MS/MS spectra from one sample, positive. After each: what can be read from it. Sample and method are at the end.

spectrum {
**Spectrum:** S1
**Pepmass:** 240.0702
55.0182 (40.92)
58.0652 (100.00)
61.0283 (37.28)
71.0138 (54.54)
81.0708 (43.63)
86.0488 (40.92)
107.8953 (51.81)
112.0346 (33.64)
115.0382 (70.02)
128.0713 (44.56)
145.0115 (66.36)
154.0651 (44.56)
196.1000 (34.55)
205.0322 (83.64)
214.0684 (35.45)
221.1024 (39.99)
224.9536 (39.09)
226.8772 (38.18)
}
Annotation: Low-mass fragments fit 61.0283 C2H5O2+, 58.0652 C3H8N+, 55.0182 C3H3O+. No confident formula. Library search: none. Retention 139 s.

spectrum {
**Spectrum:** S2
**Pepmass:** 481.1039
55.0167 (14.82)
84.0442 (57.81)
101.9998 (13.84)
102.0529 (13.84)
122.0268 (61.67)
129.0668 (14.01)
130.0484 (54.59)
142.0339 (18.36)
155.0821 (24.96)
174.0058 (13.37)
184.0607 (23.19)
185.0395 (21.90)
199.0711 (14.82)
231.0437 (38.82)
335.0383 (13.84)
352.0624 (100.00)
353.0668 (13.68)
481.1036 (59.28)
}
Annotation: Precursor loses C5H7NO3 to 352.0624. Low-mass fragments fit 84.0442 C4H6NO+. Often a marker: 84.0442 (glutamate or glutamine fragment); isomers are possible. No confident formula. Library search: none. Retention 149 s.

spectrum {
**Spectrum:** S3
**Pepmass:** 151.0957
45.0249 (22.33)
45.0334 (100.00) "C2H5O+"
55.0164 (7.37)
61.0293 (8.48)
73.0282 (10.05) "C3H5O2+"
77.0269 (4.91)
90.9767 (12.27)
105.0045 (5.80)
110.0089 (9.82)
}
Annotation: C6H15O4+; most likely C6H14O4 as [M+H]+. No structure assigned. Confidence 0.87. Retention 153 s.
Ranked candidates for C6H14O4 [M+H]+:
Triethylene glycol, OCCOCCOCCO: 4%
1-ethoxy-2-(methoxymethoxy)ethanol, CCOC(O)COCOC: 3%
1,3,3-trimethoxypropan-1-ol, COC(O)CC(OC)OC (in silico): 3%
something else: 90%

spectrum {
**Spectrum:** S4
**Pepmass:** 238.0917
45.0317 (14.48)
46.9386 (9.13)
55.0178 (18.48) "C3H3O+"
57.0316 (12.92)
69.0332 (9.80) "C4H5O+"
85.0279 (8.91) "C4H5O2+"
87.0422 (10.47)
103.0389 (7.35) "C4H7O3+"
143.0337 (100.00) "C6H7O4+"
144.0419 (8.47)
144.9682 (9.36)
145.0495 (8.47) "C6H9O4+"
147.0685 (7.57)
175.0612 (8.47)
180.0294 (12.02)
189.0438 (7.79)
203.0515 (18.48)
204.0586 (11.36)
}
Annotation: C8H16NO7+; most likely C8H12O7 as [M+NH4]+. No structure assigned. A better scan would help confirm this. Confidence 0.92. Retention 164 s.
Ranked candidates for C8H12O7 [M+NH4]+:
dimethyl (2R)-2-(formyloxymethyl)-2-hydroxybutanedioate, COC(=O)CC(O)(COC=O)C(=O)OC: 6%
dimethyl citrate, COC(=O)CC(O)(CC(=O)O)C(=O)OC: 5%
something else: 89%

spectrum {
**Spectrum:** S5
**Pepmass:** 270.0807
45.0341 (15.87) "C2H5O+"
59.0126 (5.75) "C2H3O2+"
59.0493 (16.14) "C3H7O+"
72.0053 (5.47)
83.0479 (5.20)
85.0298 (6.29)
87.0445 (24.62) "C4H7O2+"
88.0466 (6.84)
101.0326 (6.43)
103.0404 (9.17)
131.0338 (26.12) "C5H7O4+"
131.0535 (6.57)
133.0517 (8.21)
136.9962 (6.16)
161.0444 (60.35) "C6H9O5+"
161.0951 (7.66)
217.0348 (100.00)
218.0349 (16.00)
}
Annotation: C8H16NO9+; most likely C8H12O9 as [M+NH4]+. No structure assigned. Confidence 0.90. Retention 170 s.

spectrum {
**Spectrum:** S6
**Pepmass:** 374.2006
45.0334 (18.73) "C2H5O+"
69.0321 (2.80)
89.0597 (36.60) "C4H9O2+"
97.0280 (7.21) "C5H5O2+"
107.0676 (4.31)
107.0986 (4.31)
107.9943 (4.95)
133.0849 (14.53) "C6H13O3+"
136.0647 (3.23)
140.9626 (3.12)
145.0464 (4.74)
151.0967 (6.89) "C6H15O4+"
177.1142 (4.41)
195.1231 (100.00) "C8H19O5+"
195.1588 (3.34)
196.1246 (5.92)
225.8173 (3.23)
264.9011 (4.63)
}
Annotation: [M+NH4]+ of C14H28O10; probably OCCOCCOCCOCCOC1OC(CO)C(O)C(O)C1O or a near isomer. Confidence 0.70. Retention 190 s.
Ranked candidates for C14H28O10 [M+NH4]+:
OCCOCCOCCOCCOC1OC(CO)C(O)C(O)C1O: 70%
something else: 30%

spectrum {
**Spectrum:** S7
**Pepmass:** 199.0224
55.0550 (11.27)
55.9342 (12.92)
67.0193 (7.98)
68.9996 (19.25)
81.0309 (7.75)
85.0295 (10.80)
89.9403 (8.45)
98.0313 (8.92)
114.9721 (7.98)
115.9379 (9.16)
117.9357 (9.16)
125.0605 (7.98)
128.9485 (8.45)
146.9562 (12.21)
152.0501 (7.98)
153.0174 (100.00) "C7H5O4+"
155.0299 (8.92)
171.0296 (21.36)
}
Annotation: Best ion formula, uncertain: C8H7O6+. Confidence 0.83. Retention 196 s.

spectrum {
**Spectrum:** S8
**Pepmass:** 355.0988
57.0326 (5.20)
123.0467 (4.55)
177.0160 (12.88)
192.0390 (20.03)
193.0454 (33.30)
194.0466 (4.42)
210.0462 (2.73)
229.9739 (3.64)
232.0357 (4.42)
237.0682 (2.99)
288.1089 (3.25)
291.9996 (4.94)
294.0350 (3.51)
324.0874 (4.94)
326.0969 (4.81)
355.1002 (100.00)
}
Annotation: Best ion formula, uncertain: C14H20NaO9+. Retention 201 s.

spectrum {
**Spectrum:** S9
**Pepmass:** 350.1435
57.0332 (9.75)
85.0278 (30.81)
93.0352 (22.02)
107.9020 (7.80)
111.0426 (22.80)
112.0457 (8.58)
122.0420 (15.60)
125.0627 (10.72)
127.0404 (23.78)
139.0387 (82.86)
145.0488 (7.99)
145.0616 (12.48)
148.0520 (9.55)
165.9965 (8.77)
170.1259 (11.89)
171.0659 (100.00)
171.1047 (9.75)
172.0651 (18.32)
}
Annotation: Ion formula C14H24NO9+; adduct and structure open. Retention 202 s.

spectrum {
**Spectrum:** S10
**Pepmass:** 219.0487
45.0341 (55.76) "C2H5O+"
55.0212 (12.67)
61.0286 (78.03) "C2H5O2+"
71.0129 (79.15) "C3H3O2+"
72.0459 (9.30)
75.0451 (100.00)
85.0283 (7.46) "C4H5O2+"
87.0438 (24.79) "C4H7O2+"
89.0231 (47.46) "C3H5O3+"
90.0562 (7.46)
98.0228 (15.64)
103.0390 (92.09) "C4H7O3+"
104.0422 (11.83)
131.0331 (33.94) "C5H7O4+"
159.0285 (64.79) "C6H7O5+"
177.0361 (7.75)
184.1247 (7.60)
187.0228 (7.60) "C7H7O6+"
}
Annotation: C8H11O7+; most likely C8H10O7 as [M+H]+. No structure assigned. Confidence 0.87. Retention 208 s.

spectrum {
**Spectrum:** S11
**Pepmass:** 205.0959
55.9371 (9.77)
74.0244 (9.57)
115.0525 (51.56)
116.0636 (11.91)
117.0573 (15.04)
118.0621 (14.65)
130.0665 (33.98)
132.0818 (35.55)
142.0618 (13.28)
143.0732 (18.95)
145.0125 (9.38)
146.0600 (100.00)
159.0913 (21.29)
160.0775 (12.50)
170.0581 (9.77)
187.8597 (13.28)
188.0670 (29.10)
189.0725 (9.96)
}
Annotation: Ion formula C11H13N2O2+; adduct and structure open. A better scan would help confirm this. Retention 224 s.

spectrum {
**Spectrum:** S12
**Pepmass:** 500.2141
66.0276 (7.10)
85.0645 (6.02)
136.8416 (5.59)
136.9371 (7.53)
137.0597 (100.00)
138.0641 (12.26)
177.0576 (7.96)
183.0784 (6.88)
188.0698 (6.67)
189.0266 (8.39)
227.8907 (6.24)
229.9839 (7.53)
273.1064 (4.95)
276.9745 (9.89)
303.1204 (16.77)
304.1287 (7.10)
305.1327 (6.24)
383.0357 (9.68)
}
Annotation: Low-mass fragments fit 137.0597 C8H9O2+, 85.0645 C5H9O+. No confident formula. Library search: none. Retention 227 s.

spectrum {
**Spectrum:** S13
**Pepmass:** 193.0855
45.0326 (10.28) "C2H5O+"
77.0370 (7.62)
79.0537 (17.02) "C6H7+"
80.0634 (8.33)
83.0640 (9.93)
91.0538 (16.85) "C7H7+"
97.8853 (9.40)
103.0537 (18.09) "C8H7+"
105.0445 (17.20)
119.0821 (15.25)
131.0491 (23.58) "C9H7O+"
132.0575 (13.12) "C9H8O+•"
147.0799 (100.00) "C10H11O+"
147.1104 (11.52)
148.0828 (8.15)
152.0593 (11.52)
175.0762 (55.86)
176.0780 (9.05)
}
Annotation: Ion formula C11H13O3+; adduct and structure open. A better scan would help confirm this. Confidence 0.98. Retention 251 s.

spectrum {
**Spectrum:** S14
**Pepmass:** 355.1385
57.0326 (4.85) "C3H5O+"
91.0549 (4.48) "C7H7+"
107.0486 (3.66)
109.9972 (4.39)
117.0748 (4.57)
119.0858 (19.95) "C9H11+"
127.0388 (3.57)
129.0762 (4.39)
132.0590 (8.33)
132.8227 (4.94)
133.0630 (5.31)
144.8642 (4.12)
147.0800 (96.88) "C10H11O+"
148.0855 (12.08)
154.0213 (4.12)
175.0757 (74.76) "C11H11O2+"
190.9917 (4.94)
193.0858 (100.00) "C11H13O3+"
}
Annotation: C17H23O8+; most likely C17H22O8 as [M+H]+. No structure assigned. Confidence 0.82. Retention 252 s.
Ranked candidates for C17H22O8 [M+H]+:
CC1CC(=O)c2c(O)cccc2C1OC1OC(CO)C(O)C(O)C1O: 10%
Cc1ccc(OC2OC(CO)C(O)C(O)C2O)c2c1CC(C)OC2=O (in silico): 3%
something else: 87%

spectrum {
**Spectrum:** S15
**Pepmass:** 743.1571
123.0431 (6.11) "C7H7O2+"
139.0385 (100.00) "C7H7O3+"
140.0405 (17.48)
153.0245 (6.36)
179.0337 (8.80) "C9H7O4+"
189.0512 (6.11)
245.0467 (14.79) "C10H13O5S+"
255.0658 (14.55)
283.0616 (40.82) "C13H15O5S+"
287.0541 (11.86) "C15H11O6+"
299.0541 (17.36) "C16H11O6+"
301.0714 (22.99)
421.0909 (19.92) "C23H17O8+"
439.1031 (11.49) "C20H23O9S+"
440.1108 (7.58)
563.1296 (10.39)
591.1069 (6.85) "C34H23O8S+"
743.1645 (50.73) "precursor"
}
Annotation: Best ion formula, uncertain: C35H35O16S+. A better scan would help confirm this. Confidence 0.76. Retention 255 s.

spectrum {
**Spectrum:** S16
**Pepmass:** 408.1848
85.0280 (3.79)
99.0453 (3.87)
115.0394 (3.65)
121.0665 (4.22)
127.0388 (5.27) "C6H7O3+"
127.0756 (3.79)
134.0419 (3.09)
145.0468 (7.80)
149.0586 (4.64) "C9H9O2+"
167.0703 (100.00) "C9H11O3+"
167.0967 (4.71)
168.0710 (8.44)
168.1072 (2.95)
193.0854 (4.92) "C11H13O3+"
211.0960 (16.59) "C11H15O4+"
229.1070 (22.84) "C11H17O5+"
230.1140 (3.65)
337.1272 (3.30)
}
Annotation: [M+NH4]+ of C17H26O10; a weak lead is COc1cc(CC(O)CO)cc(OC)c1OC1OC(CO)C(O)C(O)C1O or something close to it. Confidence 0.50. Retention 256 s.
Ranked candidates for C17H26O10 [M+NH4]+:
COc1cc(CC(O)CO)cc(OC)c1OC1OC(CO)C(O)C(O)C1O: 50%
Todatriol glucoside, COc1cc(CC(O)COC2OC(CO)C(O)C(O)C2O)cc(O)c1OC: 10%
COc1cc(CC(O)COC2OC(CO)C(O)C(O)C2O)cc(OC)c1O: 6%
something else: 34%

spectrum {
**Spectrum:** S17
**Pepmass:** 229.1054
59.9933 (6.19)
65.0756 (6.72)
77.0376 (10.14) "C6H5+"
78.0455 (15.42) "C6H6+•"
91.0632 (5.66)
94.0418 (6.19)
94.0727 (5.66)
119.0470 (5.40)
121.0655 (6.72) "C8H9O+"
122.0359 (10.02) "C7H6O2+•"
123.0416 (14.49)
124.0509 (8.17)
149.0584 (11.46) "C9H9O2+"
166.0606 (8.44)
167.0697 (100.00) "C9H11O3+"
168.0740 (12.78)
181.0861 (8.17) "C10H13O3+"
195.0844 (5.40)
}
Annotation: C11H17O5+; most likely C11H16O5 as [M+H]+. No structure assigned. Class: Phenols. A better scan would help confirm this. Confidence 0.93. Retention 258 s.
Ranked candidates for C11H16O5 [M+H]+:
3-(4-hydroxy-3,5-dimethoxyphenyl)propane-1,2-diol, COc1cc(CC(O)CO)cc(OC)c1O: 44%
something else: 56%

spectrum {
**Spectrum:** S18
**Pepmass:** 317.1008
45.0330 (35.64) "C2H5O+"
55.0168 (15.78) "C3H3O+"
103.0403 (21.52)
135.0436 (19.68) "C8H7O2+"
145.0641 (15.98) "C10H9O+"
169.0641 (15.98) "C12H9O+"
173.0632 (14.14)
201.0552 (21.52)
203.0693 (100.00) "C12H11O3+"
211.0750 (32.18) "C14H11O2+"
227.0703 (55.76) "C14H11O3+"
228.0760 (15.58)
239.0694 (23.56) "C15H11O3+"
241.0858 (20.08) "C15H13O3+"
256.0782 (15.58)
257.0800 (38.72) "C15H13O4+"
281.0818 (24.18)
317.0990 (20.69) "precursor"
}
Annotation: C17H17O6+; most likely C17H16O6 as [M+H]+. No structure assigned. Confidence 0.84. Retention 261 s.

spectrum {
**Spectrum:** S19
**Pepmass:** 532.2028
81.0588 (4.18)
85.0279 (33.37) "C4H5O2+"
88.0350 (4.35)
127.0367 (9.84)
145.0532 (6.88)
163.0749 (9.75) "C10H11O2+"
174.0663 (5.14)
185.0569 (4.27)
191.0697 (100.00) "C11H11O3+"
192.0726 (24.39)
215.0699 (9.23) "C13H11O3+"
233.0798 (5.31) "C13H13O4+"
234.0862 (4.10)
239.0723 (4.88)
257.0807 (12.19) "C15H13O4+"
258.0868 (10.46)
317.1008 (11.67)
353.1228 (5.23) "C17H21O8+"
}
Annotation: C23H34NO13+; most likely C23H30O13 as [M+NH4]+. No structure assigned. Confidence 0.90. Retention 261 s.

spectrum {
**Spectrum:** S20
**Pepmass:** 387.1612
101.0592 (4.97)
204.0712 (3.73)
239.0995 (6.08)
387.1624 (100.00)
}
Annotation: Best ion formula, uncertain: C16H28NaO9+. This ion alone may not settle the call. Retention 261 s.

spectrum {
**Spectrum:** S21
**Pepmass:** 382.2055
71.0483 (18.97) "C4H7O+"
85.0280 (34.47) "C4H5O2+"
85.0662 (17.49)
86.9934 (11.08)
97.0266 (10.35)
97.0637 (17.24) "C6H9O+"
111.0442 (19.46) "C6H7O2+"
113.0606 (41.38)
114.0598 (10.10)
121.0998 (14.28)
125.0945 (23.65)
131.0884 (11.08)
139.1136 (14.28)
147.0067 (10.35)
167.1077 (31.03)
185.1167 (93.36) "C10H17O3+"
185.1603 (16.50)
203.1275 (100.00) "C10H19O4+"
}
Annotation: C16H32NO9+; most likely C16H28O9 as [M+NH4]+. No structure assigned. A better scan would help confirm this. Confidence 0.75. Retention 263 s.

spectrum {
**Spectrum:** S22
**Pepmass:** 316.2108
58.0708 (10.21)
60.0446 (9.56) "C2H6NO+"
84.0808 (29.00) "C5H10N+"
102.0910 (100.00) "C5H12NO+"
103.0387 (8.24) "C4H7O3+"
119.0853 (8.57) "C9H11+"
123.1161 (20.75) "C9H15+"
125.1463 (9.56)
153.0180 (11.53) "C7H5O4+"
159.0461 (8.40)
193.1418 (11.86)
194.1410 (9.06)
203.0692 (15.65)
214.0603 (13.51)
227.0704 (8.90)
228.0814 (10.38)
239.0703 (9.72)
316.2126 (68.36) "precursor"
}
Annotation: Best ion formula, uncertain: C16H30NO5+. Confidence 0.59. Retention 265 s.

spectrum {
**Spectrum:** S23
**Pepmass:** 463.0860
45.0363 (2.07)
177.0175 (2.88)
271.0566 (3.03)
283.9930 (2.03)
287.0547 (100.00) "C15H11O6+"
287.1068 (2.55)
288.0575 (15.83)
463.0855 (17.13) "precursor"
}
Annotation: [M+H]+ of C21H18O12; a weak lead is Scutellarein-7-glucuronide, O=C(O)C1OC(Oc2cc3oc(-c4ccc(O)cc4)cc(=O)c3c(O)c2O)C(O)C(O)C1O or something close to it. A better scan would help confirm this. Confidence 0.51. Retention 272 s.
Ranked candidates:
Scutellarein-7-glucuronide, O=C(O)C1OC(Oc2cc3oc(-c4ccc(O)cc4)cc(=O)c3c(O)c2O)C(O)C(O)C1O as [M+H]+: 51%
O=C(O)C1OC(Oc2cc3c(O)cc(O)cc3[o+]c2-c2ccc(O)c(O)c2)C(O)C(O)C1O as [M]+: 7%
O=C(O)C1OC(Oc2cc(-c3[o+]c4cc(O)cc(O)c4cc3O)ccc2O)C(O)C(O)C1O as [M]+: 4%
something else: 38%

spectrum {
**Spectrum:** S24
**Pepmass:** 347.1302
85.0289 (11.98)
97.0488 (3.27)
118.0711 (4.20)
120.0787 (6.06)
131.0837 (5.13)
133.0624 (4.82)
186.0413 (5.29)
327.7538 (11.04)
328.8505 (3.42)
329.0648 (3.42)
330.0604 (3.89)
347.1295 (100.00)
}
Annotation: Best ion formula, uncertain: C13H24NaO9+. A better scan would help confirm this. Retention 272 s.

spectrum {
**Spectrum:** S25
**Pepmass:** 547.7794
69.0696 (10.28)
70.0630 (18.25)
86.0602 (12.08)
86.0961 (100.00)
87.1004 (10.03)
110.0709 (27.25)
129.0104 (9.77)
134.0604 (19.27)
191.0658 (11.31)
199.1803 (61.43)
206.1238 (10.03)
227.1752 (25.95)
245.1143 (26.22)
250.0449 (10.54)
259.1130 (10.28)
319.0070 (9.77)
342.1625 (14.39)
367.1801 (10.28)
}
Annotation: Low-mass fragments fit 110.0709 C5H8N3+, 86.0961 C5H12N+, 86.0602 C4H8NO+, 69.0696 C5H9+. Often a marker: 110.0709 (histidine immonium), 86.0961 (leucine or isoleucine immonium); isomers are possible. No confident formula. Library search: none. Retention 274 s.

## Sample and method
Organism: Nepenthes x ventrata
Mass spectrometer: Bruker Daltonics maXis series
Material: leaf blade
Method: concentrated injection, positive mode
Extract: polar (methanol buffer)
Treatment: fed Drosophila melanogaster
Time: 72 h
Dataset: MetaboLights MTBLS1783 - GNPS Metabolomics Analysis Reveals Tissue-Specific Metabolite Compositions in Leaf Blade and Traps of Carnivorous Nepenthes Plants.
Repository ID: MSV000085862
